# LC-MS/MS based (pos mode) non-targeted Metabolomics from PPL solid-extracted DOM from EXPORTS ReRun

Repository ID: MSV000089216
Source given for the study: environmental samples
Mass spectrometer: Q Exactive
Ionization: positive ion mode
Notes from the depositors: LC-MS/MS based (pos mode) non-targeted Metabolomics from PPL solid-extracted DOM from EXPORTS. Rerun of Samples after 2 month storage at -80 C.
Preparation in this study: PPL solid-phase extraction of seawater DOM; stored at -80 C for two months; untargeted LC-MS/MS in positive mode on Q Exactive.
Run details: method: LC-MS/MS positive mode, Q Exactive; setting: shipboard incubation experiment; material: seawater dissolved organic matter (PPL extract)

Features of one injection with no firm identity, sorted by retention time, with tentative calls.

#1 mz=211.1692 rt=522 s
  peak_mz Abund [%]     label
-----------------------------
  55.0550        45 C4H7+ loss of C9H16O2
  57.0706        19 C4H9+ loss of C9H14O2
  67.0550        36 C5H7+ loss of C8H16O2
  69.0704        33 C5H9+ loss of C8H14O2
  71.0498        18 C4H7O+ loss of C9H16O
  81.0705        50 C6H9+ loss of C7H14O2
  83.0859        31 C6H11+ loss of C7H12O2
  91.0545        15 C7H7+ loss of C6H16O2
  93.0704        15 C7H9+ loss of C6H14O2
  95.0860        86 C7H11+ loss of C6H12O2
  97.0652        17 C6H9O+ loss of C7H14O
  97.1016        21 C7H13+ loss of C6H10O2
 105.0702        13 C8H9+ loss of C5H14O2
 109.1015        50 C8H13+ loss of C5H10O2
 119.0858        25
 123.0807        36 C8H11O+ loss of C5H12O
 133.1013        17 C10H13+ loss of C3H10O2
 153.0910        21 C9H13O2+ loss of C4H10
 155.1067        35 C9H15O2+ loss of C4H8
 175.1483        41 C13H19+ loss of 2 H2O
 193.1587        15 C13H21O+ loss of H2O
 211.1687       100 C13H23O2+ precursor
-> Probably FA 13:1;O, C13H24O3, as [M+H-H2O]+. Confidence 0.73.

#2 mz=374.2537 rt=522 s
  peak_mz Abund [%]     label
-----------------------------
  57.0706        10   C4H9+
  74.0970       100 C4H12N+
  76.1082         5
 222.9328         8
 255.2330        11 C16H31O2+ loss of C3H5NO4
-> Ion formula probably C19H36NO6+. Confidence 0.82.

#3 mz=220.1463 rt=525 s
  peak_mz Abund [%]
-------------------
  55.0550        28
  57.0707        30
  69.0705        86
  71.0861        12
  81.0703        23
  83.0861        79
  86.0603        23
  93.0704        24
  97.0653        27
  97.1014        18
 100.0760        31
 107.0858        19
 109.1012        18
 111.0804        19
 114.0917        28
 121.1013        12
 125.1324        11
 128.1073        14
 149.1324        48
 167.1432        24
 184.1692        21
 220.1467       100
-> Neutral losses: HCl to 184.1692. Fragments with one fitting formula: 167.1432 C11H19O+, 149.1324 C11H17+, 128.1073 C7H14NO+, 125.1324 C9H17+, 121.1013 C9H13+, 114.0917 C6H12NO+, 111.0804 C7H11O+, 109.1012 C8H13+, 107.0858 C8H11+, 100.0760 C5H10NO+, 97.1014 C7H13+, 97.0653 C6H9O+, 93.0704 C7H9+, 86.0603 C4H8NO+, 83.0861 C6H11+, 81.0703 C6H9+, 71.0861 C5H11+, 69.0705 C5H9+.

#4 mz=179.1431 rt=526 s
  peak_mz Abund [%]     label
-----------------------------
  69.0704         5 C5H9+ loss of C7H10O
  81.0704        11 C6H9+ loss of C6H10O
  83.0497         2 C5H7O+ loss of C7H12
  95.0860        13 C7H11+ loss of C5H8O
  96.8968         4
 102.9487         4
 105.0702         4 C8H9+ loss of C4H10O
 109.0651        21 C7H9O+ loss of C5H10
 114.9485         3
 119.0857         6 C9H11+ loss of C3H8O
 121.1013         3 C9H13+ loss of C3H6O
 123.0807         8 C8H11O+ loss of C4H8
 128.9507         3
 133.1013         3 C10H13+ loss of C2H6O
 135.1168         3 C10H15+ loss of C2H4O
 137.9229         5
 140.9514         3
 155.9337        10
 155.9744         8
 161.1323         3 C12H17+ loss of H2O
 164.0833         2
 179.1431       100 C12H19O+ precursor
-> Likely formula C12H18O ([M+H]+, ion C12H19O+). Confidence 0.84.

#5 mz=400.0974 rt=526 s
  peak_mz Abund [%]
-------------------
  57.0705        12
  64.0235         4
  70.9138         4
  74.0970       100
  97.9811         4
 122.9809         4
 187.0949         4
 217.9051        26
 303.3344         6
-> Fragments with one fitting formula: 74.0970 C4H12N+, 57.0705 C4H9+.

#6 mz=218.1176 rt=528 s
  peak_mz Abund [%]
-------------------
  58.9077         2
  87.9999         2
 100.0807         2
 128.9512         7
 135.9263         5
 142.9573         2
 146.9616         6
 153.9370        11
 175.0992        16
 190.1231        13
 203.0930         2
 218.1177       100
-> Composition C13H16NO2+; not identified further.

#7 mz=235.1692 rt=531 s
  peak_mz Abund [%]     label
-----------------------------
  57.0342        23 C3H5O+ loss of C12H18O
  57.0706        36 C4H9+ loss of C11H14O2
  93.0704         8 C7H9+ loss of C8H14O2
  95.0857        12 C7H11+ loss of C8H12O2
 107.0858         7 C8H11+ loss of C7H12O2
 109.1012         7 C8H13+ loss of C7H10O2
 119.0856        11 C9H11+ loss of C6H12O2
 121.1014        40 C9H13+ loss of C6H10O2
 133.1009         9 C10H13+ loss of C5H10O2
 135.1166         9 C10H15+ loss of C5H8O2
 147.1169         7 C11H15+ loss of C4H8O2
 149.0960         6 C10H13O+ loss of C5H10O
 161.1324         7 C12H17+ loss of C3H6O2
 163.1117         6 C11H15O+ loss of C4H8O
 179.0696        12
 179.1060        12
 179.1430        42 C12H19O+ loss of C3H4O
 189.1642        19 C14H21+ loss of CH2O2
 208.1684         6
 217.1216         6
 217.1581        13
 235.1688       100 C15H23O2+ precursor
-> Likely formula C15H22O2 ([M+H]+, ion C15H23O2+). Confidence 0.88.

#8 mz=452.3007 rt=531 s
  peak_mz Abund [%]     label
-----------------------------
  57.0706        12   C4H9+
  74.0970       100 C4H12N+
 111.8975         6
 128.8711         5
 134.8723         6
 160.9975         4
 219.8481        13
 302.7913         5
 303.3367         5
-> Ion formula probably C25H42NO6+. A better scan would help confirm this. Confidence 0.69.

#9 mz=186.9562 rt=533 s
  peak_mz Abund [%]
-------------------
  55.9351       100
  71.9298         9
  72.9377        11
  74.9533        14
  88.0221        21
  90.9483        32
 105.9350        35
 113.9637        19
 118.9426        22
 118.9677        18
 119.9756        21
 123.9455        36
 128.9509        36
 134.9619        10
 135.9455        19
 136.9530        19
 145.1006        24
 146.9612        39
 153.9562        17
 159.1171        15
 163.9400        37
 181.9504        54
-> Reads as inorganic or metal-containing ion. Confidence 0.80.

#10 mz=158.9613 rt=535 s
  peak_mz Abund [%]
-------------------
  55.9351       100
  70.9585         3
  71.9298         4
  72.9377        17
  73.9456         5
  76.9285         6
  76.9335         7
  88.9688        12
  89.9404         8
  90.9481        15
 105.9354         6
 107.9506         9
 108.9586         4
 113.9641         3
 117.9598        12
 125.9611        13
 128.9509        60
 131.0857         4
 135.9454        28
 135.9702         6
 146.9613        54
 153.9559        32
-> Reads as inorganic or metal-containing ion. Confidence 0.80.

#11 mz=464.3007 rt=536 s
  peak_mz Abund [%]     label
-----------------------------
  57.0705        14   C4H9+
  62.9138         5
  62.9958         5
  74.0970       100
 241.9008         5
 253.1958         5 C19H25+
-> Ion formula probably C26H42NO6+. A better scan would help confirm this. Confidence 0.85.

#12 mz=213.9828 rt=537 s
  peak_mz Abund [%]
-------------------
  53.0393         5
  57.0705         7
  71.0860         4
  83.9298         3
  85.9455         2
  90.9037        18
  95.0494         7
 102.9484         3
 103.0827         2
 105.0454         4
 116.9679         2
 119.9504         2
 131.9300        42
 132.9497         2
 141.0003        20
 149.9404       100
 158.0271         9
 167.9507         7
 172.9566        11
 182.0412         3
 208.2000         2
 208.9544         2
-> Reads as inorganic or metal-containing ion. A better scan would help confirm this. Confidence 0.78.

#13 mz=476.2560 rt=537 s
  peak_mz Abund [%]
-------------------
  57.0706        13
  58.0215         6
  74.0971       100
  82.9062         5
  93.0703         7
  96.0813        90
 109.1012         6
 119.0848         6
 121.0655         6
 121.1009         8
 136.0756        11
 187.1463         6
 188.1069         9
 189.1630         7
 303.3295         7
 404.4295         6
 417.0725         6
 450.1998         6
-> Fragments with one fitting formula: 121.0655 C8H9O+, 109.1012 C8H13+, 96.0813 C6H10N+, 93.0703 C7H9+, 74.0971 C4H12N+.

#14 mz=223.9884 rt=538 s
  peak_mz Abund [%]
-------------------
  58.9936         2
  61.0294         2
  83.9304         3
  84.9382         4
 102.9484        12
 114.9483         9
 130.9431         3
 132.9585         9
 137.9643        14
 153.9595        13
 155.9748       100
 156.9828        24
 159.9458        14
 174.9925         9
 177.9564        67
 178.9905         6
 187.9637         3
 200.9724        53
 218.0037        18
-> Reads as inorganic or metal-containing ion. Confidence 0.80.

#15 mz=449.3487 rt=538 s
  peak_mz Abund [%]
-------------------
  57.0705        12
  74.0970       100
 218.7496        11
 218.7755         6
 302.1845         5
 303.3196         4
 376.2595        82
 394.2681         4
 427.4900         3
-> Fragments with one fitting formula: 74.0970 C4H12N+. Candidate ion formulas, none certain: C25H45N4O3+ (53% of fragment height).

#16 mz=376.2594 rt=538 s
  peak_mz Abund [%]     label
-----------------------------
  57.0706        31   C4H9+
  74.0970        66 C4H12N+
 126.0382         6
 139.9131         6
 172.1034         5
 196.1113         5
 209.1277        13
 292.1999         8
 293.1830        11
 302.1858        21
 307.3442         6
 376.2590       100 C21H34N3O3+ precursor
-> Likely CC(C)(C)C(=O)Nc1cc(NC(=O)C(C)(C)C)cc(NC(=O)C(C)(C)C)c1 (C21H33N3O3, [M+H]+). Class: Benzene and substituted derivatives. A better scan would help confirm this. Confidence 0.70.
Chance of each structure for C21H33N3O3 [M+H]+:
CC(C)(C)C(=O)Nc1cc(NC(=O)C(C)(C)C)cc(NC(=O)C(C)(C)C)c1 70%
not listed 30%

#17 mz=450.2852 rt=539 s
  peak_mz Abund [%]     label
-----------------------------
  57.0705         8   C4H9+
  74.0970       100 C4H12N+
  85.9892         5
 187.1977         5
 303.3313        10
-> Ion formula probably C25H40NO6+. A better scan would help confirm this. Confidence 0.70.

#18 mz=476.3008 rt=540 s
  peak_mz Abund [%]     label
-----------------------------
  57.0511         5
  57.0705        13   C4H9+
  73.9705         5
  74.0971       100
  89.0599        10
  96.9092         6
 121.0647         8  C8H9O+
 275.9113         5
 306.2296         6
-> Ion formula probably C27H42NO6+. A better scan would help confirm this. Confidence 0.77.

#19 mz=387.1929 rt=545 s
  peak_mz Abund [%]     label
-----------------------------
  55.0550         3
  57.0706        19   C4H9+
  71.0498        18  C4H7O+
  74.0971         2
  83.0496        28  C5H7O+
 101.0601        11 C5H9O2+
 147.1169         3
 175.0154       100
 181.0266         1
 193.0263         1
 227.0466         6 C12H7N2O3+ loss of C9H20O2
 231.0780        13
 275.0678        19 C13H11N2O5+ loss of C8H16
 275.1000         1
 331.1302        92 C17H19N2O5+ loss of C4H8
 387.1924         4 C21H27N2O5+ precursor
-> Ion formula probably C21H27N2O5+. Confidence 0.75.

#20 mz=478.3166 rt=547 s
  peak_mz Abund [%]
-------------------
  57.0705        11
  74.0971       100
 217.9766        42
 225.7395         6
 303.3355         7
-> Fragments with one fitting formula: 74.0971 C4H12N+, 57.0705 C4H9+.

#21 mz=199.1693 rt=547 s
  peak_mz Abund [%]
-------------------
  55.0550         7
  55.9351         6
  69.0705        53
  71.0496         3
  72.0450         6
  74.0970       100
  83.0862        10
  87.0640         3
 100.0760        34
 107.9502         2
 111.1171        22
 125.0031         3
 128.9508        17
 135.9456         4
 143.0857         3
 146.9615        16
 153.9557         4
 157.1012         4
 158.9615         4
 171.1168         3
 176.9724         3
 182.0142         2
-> Composition C12H23O2+; not identified further. Some main peaks are unassigned, so the spectrum may be mixed.

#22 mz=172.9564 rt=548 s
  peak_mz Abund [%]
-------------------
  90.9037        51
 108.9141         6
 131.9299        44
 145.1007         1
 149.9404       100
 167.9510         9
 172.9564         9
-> Reads as inorganic or metal-containing ion. Confidence 0.80.
